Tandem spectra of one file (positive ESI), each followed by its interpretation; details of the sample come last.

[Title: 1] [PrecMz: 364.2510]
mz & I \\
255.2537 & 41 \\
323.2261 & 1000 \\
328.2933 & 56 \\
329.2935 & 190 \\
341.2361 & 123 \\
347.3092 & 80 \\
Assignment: Formula candidates: C18H38NO4S+ (score 0.18, explains 31%). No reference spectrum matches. RT 190 s.

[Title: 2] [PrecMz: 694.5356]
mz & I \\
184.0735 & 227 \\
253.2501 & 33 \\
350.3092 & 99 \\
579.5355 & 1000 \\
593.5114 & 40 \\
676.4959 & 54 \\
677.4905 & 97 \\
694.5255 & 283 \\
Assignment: Tentative composition C37H77NO8P+. RT 189 s.

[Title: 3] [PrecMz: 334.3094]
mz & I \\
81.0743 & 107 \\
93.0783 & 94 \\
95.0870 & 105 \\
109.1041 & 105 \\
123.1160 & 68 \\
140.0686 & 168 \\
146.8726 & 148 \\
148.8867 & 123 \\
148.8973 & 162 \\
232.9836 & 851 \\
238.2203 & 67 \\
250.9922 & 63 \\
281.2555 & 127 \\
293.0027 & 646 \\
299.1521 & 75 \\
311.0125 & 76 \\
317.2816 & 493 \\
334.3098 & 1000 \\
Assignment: The ion is C22H40NO+. This scan alone may not settle the call. Much of the strong signal is not assigned to this ion. RT 195 s.

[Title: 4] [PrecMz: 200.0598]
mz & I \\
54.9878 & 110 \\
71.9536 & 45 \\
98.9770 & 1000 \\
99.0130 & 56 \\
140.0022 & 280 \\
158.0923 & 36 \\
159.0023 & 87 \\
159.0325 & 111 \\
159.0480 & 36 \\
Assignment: Probably not a sample metabolite as such: calcium adduct ion, CaC7H14NO3+. RT 200 s.

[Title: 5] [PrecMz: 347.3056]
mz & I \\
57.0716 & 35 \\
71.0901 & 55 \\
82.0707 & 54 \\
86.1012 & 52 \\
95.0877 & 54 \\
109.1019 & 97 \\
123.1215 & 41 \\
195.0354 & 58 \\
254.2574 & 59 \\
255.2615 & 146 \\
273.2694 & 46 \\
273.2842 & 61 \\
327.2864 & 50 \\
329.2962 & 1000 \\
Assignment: Tentative composition C20H41O4+. What was isolated is the M+2 isotope of that ion. RT 190 s.

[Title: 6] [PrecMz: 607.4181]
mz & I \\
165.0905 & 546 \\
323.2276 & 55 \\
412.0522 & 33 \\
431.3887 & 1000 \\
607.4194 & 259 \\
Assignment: C35H59O8+; most likely C35H58O8 as [M+H]+. No structure assigned. Class: Prenol lipids. RT 192 s.
Peaks:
607.4194 C35H59O8+ precursor
431.3887 C29H51O2+
165.0905 C10H13O2+

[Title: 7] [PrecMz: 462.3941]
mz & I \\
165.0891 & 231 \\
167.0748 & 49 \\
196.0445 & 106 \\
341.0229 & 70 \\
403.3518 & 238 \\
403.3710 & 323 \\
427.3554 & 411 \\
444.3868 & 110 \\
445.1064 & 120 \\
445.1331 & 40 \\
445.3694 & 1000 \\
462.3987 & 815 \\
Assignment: Losses from the precursor: NH3 to 445.3694, H2O to 444.3868. No confident formula. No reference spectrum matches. RT 233 s.

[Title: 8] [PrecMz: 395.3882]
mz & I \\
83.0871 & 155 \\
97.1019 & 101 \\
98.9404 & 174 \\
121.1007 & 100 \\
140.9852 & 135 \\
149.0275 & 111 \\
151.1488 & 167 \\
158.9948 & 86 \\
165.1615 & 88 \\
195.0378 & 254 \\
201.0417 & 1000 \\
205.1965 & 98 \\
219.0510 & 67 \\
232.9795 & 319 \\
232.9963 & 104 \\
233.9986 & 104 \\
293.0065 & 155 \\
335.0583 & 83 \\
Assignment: By mass alone: 151.1488 C11H19+, 121.1007 C9H13+, 97.1019 C7H13+. No confident formula. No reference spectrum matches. RT 225 s.

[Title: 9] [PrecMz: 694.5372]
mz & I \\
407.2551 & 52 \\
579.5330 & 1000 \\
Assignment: Tentative composition C37H77NO8P+. RT 212 s.

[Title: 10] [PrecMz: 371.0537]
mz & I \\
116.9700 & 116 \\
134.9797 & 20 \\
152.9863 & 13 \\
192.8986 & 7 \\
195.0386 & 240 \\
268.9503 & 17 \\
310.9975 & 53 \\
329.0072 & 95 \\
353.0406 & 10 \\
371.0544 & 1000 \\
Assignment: Reads as metal adduct ion. RT 201 s.

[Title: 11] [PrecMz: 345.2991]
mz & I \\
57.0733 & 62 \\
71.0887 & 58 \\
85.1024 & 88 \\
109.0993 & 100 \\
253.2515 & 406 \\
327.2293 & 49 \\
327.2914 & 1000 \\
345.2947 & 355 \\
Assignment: Tentatively the lipid MG 17:0 (C20H40O4, [M+H]+). This scan alone may not settle the call. RT 196 s.
Peaks:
327.2914 C20H39O3+ (loss of H2O)
253.2515 C17H33O+ (loss of C3H8O3)

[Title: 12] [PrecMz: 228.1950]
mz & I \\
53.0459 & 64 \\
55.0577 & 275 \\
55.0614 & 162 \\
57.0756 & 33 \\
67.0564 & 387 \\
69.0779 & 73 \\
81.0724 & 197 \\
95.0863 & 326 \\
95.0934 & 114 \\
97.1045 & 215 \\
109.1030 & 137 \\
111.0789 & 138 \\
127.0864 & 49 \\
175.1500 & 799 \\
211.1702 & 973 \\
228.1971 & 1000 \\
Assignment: The ion is C13H26NO2+. This scan alone may not settle the call. RT 198 s.

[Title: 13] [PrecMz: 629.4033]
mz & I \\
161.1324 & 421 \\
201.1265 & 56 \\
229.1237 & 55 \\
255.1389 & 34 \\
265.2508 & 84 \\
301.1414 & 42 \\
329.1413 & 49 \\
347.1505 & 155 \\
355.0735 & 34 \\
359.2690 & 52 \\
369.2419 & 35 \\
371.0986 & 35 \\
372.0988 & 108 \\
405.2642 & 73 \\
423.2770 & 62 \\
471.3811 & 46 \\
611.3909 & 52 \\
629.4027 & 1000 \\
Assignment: Tentative composition C37H57O8+. RT 221 s.
Peaks:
629.4027 C37H57O8+ precursor
471.3811 C31H51O3+
423.2770 C24H39O6+
405.2642 C24H37O5+
369.2419 C24H33O3+
347.1505 C19H23O6+
255.1389 C17H19O2+
229.1237 C15H17O2+
201.1265 C14H17O+
161.1324 C12H17+

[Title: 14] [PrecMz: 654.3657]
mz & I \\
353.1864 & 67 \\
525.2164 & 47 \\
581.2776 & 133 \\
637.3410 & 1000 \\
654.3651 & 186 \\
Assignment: Losses from the precursor: NH3 to 637.3410. No confident formula. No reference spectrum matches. RT 203 s.

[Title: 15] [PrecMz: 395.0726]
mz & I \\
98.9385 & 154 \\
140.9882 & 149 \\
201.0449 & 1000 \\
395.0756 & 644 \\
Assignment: Formula candidates: C17H19N2O5S2+ (score 0.30, explains 81%); C20H16ClN4OS+ (score 0.10, explains 81%). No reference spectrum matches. RT 193 s.

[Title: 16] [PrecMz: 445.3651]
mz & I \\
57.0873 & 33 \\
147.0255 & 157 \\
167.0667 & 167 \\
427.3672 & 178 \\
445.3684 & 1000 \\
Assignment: Tentative composition C29H49O3+. This scan alone may not settle the call. RT 225 s.

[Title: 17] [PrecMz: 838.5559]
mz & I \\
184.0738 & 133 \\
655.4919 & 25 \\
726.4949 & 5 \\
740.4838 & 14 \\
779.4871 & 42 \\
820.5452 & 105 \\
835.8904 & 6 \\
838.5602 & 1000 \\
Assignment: C46H81NO10P+; most likely C46H80NO10P as [M+H]+. No structure assigned. RT 237 s.
Peaks:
838.5602 C46H81NO10P+ precursor
820.5452 C46H79NO9P+ (loss of H2O)
779.4871 C43H72O10P+ (loss of C3H9N)
740.4838 C40H71NO9P+ (loss of C6H10O)
184.0738 C5H15NO4P+

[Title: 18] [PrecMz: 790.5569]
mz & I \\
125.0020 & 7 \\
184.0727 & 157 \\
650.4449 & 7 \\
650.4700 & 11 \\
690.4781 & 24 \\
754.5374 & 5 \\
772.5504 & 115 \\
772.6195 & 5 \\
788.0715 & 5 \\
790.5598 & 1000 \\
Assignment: Tentative composition C42H81NO10P+. Class: Glycerophospholipids. RT 217 s.
Peaks:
790.5598 C42H81NO10P+ precursor
772.5504 C42H79NO9P+ (loss of H2O)
184.0727 C5H15NO4P+

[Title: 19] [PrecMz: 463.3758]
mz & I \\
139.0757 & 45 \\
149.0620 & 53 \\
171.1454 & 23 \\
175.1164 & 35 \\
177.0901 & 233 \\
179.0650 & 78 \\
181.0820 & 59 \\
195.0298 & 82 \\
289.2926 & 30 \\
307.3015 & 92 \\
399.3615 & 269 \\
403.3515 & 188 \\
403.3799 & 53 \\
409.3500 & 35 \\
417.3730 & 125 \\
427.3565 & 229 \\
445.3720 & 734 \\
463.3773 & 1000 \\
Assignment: Tentative composition C29H51O4+. This ion alone may not settle the call. RT 199 s.

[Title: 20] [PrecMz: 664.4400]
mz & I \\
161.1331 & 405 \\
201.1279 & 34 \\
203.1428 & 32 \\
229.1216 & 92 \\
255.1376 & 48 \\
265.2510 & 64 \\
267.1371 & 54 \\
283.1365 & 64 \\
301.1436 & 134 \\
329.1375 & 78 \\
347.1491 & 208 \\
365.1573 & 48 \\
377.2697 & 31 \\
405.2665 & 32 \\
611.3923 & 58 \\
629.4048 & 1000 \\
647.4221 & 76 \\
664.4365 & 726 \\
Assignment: Losses from the precursor: H2O + NH3 to 629.4048. By mass alone: 161.1331 C12H17+. No confident formula. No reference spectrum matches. RT 219 s.

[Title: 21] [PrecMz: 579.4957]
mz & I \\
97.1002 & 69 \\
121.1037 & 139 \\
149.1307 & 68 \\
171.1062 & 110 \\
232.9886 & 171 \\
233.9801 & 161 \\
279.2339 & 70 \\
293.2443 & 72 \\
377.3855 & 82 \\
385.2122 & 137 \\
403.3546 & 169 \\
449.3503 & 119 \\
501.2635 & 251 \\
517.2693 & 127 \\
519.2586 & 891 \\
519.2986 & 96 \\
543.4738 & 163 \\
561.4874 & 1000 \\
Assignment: Losses from the precursor: H2O to 561.4874. No confident formula. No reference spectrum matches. RT 194 s.

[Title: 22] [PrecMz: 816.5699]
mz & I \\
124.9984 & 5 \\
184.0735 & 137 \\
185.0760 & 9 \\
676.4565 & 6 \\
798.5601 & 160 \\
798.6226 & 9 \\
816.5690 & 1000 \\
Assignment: Tentative composition C44H81NO10P+. What was isolated is the M+2 isotope of that ion. RT 227 s.

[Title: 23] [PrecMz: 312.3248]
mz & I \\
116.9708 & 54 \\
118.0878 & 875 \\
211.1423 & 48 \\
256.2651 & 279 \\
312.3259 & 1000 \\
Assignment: Tentative composition C20H42NO+. RT 223 s.

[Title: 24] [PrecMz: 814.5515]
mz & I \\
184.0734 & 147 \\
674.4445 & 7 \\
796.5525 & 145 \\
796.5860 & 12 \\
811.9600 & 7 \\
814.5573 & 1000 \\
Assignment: C44H81NO10P+; most likely C44H80NO10P as [M+H]+. No structure assigned. Class: Glycerophospholipids. RT 227 s.
Peaks:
814.5573 C44H81NO10P+ precursor
796.5525 C44H79NO9P+ (loss of H2O)
184.0734 C5H15NO4P+

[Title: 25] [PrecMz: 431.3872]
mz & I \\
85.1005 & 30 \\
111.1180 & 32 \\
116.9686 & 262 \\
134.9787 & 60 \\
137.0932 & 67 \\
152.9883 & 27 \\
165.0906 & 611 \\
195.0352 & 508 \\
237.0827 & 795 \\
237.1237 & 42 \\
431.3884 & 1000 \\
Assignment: Tentative composition C29H51O2+. RT 188 s.

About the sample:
Species named by the depositors: Homo sapiens/Rattus norvegicus
Method: QTOF positive mode
Study: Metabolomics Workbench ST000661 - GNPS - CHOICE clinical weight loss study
